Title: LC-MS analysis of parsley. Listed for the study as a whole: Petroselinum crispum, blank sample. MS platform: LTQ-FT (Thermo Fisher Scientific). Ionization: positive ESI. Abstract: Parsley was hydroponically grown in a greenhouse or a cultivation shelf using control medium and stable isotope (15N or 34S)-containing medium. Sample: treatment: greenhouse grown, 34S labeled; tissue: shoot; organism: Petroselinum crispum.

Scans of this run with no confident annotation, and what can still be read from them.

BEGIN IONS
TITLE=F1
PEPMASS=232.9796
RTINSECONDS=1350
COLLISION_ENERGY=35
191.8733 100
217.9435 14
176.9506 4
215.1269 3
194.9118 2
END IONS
Likely inorganic or metal-containing ion.

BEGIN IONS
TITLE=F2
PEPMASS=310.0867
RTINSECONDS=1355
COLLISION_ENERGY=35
181.0425 100 C8H9N2OS+
163.9660 24
301.1910 17
235.0884 16
130.0113 13
292.0890 12
278.1234 9
264.0519 8
244.9611 7
272.0112 5
131.0156 4
274.0402 2
221.8146 2
145.9341 2
END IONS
Ion formula probably C13H16N3O4S+. A better scan would help confirm this. The spectrum may be mixed.

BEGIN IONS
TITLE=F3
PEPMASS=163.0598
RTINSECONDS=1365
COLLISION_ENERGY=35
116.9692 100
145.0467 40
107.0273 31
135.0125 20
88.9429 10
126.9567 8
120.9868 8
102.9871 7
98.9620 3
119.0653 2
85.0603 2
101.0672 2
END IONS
Ion formula probably C6H11O5+. Much of the strong signal is not assigned to this ion.

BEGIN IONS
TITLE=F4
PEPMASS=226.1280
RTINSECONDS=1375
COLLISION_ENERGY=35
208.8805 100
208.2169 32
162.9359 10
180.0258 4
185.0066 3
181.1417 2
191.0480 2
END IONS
Ion formula probably C8H20NO6+. Another ion of the same compound would help confirm this. Much of the strong signal is not assigned to this ion.

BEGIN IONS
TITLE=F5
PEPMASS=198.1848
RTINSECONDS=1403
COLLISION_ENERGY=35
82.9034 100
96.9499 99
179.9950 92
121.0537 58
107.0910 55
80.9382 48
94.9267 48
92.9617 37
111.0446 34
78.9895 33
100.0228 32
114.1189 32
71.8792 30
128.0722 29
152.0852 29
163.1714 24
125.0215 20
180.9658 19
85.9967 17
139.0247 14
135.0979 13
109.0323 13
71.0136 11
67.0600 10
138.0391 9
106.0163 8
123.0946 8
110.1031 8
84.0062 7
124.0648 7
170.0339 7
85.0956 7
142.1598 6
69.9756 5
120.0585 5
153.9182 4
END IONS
Ion formula probably C12H24NO+. Much of the strong signal is not assigned to this ion.

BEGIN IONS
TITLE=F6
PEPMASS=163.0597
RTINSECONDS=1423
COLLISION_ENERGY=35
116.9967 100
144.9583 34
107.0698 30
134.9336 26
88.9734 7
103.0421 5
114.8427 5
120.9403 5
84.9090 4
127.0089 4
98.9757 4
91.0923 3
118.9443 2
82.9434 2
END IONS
Ion formula probably C6H11O5+. Another ion of the same compound would help confirm this. Much of the strong signal is not assigned to this ion.

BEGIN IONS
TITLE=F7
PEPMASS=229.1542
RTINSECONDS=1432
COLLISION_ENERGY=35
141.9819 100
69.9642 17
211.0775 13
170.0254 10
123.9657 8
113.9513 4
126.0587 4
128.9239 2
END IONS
Ion formula probably C11H21N2O3+. A better scan would help confirm this. Much of the strong signal is not assigned to this ion.

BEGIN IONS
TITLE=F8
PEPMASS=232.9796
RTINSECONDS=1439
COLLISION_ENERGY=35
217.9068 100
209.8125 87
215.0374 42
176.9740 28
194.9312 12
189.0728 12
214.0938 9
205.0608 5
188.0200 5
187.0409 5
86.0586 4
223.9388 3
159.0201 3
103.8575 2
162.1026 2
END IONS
Likely inorganic or metal-containing ion. A better scan would help confirm this.

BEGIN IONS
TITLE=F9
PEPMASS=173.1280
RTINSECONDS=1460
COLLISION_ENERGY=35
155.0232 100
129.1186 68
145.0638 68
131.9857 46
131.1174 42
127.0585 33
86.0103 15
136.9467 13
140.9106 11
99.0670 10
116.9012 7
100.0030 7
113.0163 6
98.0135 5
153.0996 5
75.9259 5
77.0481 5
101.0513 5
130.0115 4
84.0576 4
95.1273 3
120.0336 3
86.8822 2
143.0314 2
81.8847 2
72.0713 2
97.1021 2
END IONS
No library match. Formula: undetermined. Neutral losses: C2H2O to 131.1174. The spectrum may be mixed.

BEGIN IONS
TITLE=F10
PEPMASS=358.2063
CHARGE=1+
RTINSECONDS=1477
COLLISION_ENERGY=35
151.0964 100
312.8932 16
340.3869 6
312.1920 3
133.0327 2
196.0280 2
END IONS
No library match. Ranked ion formulas (unconfirmed): C14H32NO9+ (45% of fragment height).

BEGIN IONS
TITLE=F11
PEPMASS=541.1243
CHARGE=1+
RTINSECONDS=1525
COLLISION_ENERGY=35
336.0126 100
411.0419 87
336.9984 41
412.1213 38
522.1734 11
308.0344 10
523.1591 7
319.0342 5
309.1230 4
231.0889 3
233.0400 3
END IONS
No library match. Ranked ion formulas (unconfirmed): C29H21N2O9+ (88% of fragment height).

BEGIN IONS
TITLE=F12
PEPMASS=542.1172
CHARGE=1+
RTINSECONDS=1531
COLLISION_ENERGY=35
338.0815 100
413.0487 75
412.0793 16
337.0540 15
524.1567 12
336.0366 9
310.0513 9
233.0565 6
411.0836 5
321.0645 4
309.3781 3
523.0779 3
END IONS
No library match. Ranked ion formulas (unconfirmed): C26H21N3NaO9+ (84% of fragment height).

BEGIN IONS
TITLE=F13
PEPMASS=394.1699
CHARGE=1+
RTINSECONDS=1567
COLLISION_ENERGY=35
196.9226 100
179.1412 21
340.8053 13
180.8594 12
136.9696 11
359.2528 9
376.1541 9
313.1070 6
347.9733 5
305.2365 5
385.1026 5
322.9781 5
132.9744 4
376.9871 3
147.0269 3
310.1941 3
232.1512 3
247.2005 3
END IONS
Ion formula probably C16H28NO10+. A better scan would help confirm this. Much of the strong signal is not assigned to this ion.

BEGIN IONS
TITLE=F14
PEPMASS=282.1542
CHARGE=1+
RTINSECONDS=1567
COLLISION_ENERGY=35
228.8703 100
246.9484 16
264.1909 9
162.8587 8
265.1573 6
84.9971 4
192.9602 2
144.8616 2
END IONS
Ion formula probably C11H24NO7+. A better scan would help confirm this. Much of the strong signal is not assigned to this ion.

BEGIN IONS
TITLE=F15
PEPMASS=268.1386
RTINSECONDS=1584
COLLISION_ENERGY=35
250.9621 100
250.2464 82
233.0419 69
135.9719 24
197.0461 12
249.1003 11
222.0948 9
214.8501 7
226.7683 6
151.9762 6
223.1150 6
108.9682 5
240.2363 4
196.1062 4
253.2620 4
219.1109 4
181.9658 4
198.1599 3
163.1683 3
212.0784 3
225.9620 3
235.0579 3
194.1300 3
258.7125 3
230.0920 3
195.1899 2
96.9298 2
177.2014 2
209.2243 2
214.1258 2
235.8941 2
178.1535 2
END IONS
Ion formula probably C10H22NO7+. A better scan would help confirm this. Much of the strong signal is not assigned to this ion.

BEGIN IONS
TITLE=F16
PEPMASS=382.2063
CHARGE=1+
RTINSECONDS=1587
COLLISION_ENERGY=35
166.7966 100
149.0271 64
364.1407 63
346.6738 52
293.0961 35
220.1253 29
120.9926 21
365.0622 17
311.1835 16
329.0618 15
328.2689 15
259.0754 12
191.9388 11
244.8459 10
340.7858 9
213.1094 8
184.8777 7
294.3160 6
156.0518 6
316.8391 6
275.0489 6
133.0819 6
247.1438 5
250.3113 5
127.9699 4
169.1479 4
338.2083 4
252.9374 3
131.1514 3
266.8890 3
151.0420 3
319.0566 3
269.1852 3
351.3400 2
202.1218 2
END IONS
Ion formula probably C16H32NO9+. A better scan would help confirm this. Much of the strong signal is not assigned to this ion.
